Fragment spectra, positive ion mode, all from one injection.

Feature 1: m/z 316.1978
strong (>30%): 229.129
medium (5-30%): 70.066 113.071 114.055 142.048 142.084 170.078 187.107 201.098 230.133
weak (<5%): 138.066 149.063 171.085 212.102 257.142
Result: Candidate ion formulas, none certain: C13H26N5O4+, score 0.45. Small ions: 114.055 C5H8NO2+, 113.071 C5H9N2O+. Retention 1.2 min.

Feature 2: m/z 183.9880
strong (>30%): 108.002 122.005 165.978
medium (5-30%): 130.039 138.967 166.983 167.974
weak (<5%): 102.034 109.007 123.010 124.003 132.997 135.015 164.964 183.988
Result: Tentatively 2-hydroxysulfanyl-1,3-benzothiazole, OSc1nc2ccccc2s1 (C7H5NOS2, [M+H]+). Confidence 0.60. Retention 4.6 min.
Peaks: m/z 108.002 C6H4S+• | m/z 122.005 C6H4NS+ (CH2OS lost) | m/z 165.978 C7H4NS2+ (H2O lost) | m/z 183.988 C7H6NOS2+ (precursor)
Chance of each structure for C7H5NOS2 [M+H]+: 2-hydroxysulfanyl-1,3-benzothiazole, OSc1nc2ccccc2s1: 60% | something else: 40%

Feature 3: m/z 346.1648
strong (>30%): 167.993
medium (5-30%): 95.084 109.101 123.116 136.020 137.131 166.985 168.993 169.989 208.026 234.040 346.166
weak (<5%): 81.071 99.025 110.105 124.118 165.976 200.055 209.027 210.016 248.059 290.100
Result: Ion formula probably C19H24NO5+. This spectrum alone may not be enough to confirm it. Confidence 0.66. Retention 9.8 min.
Peaks: m/z 81.071 C6H9+ | m/z 109.101 C8H13+ | m/z 123.116 C9H15+ | m/z 234.040 C11H8NO5+ | m/z 346.166 C19H24NO5+ (precursor)

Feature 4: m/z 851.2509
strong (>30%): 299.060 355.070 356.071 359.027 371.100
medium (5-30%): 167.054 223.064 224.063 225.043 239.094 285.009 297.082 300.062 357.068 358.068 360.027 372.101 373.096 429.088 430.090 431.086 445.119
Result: Likely siloxane background ion. Confidence 0.95. Retention 10.9 min.

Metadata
Source given for the study: food metagenome
Instrument: maXis
Run details: material: food and beverage; method: C18 RP-UHPLC, Bruker maXis Impact Q-TOF, positive mode LC-MS/MS; extract: ethanol
Project: Global Foodomics dataset 3500
Accession: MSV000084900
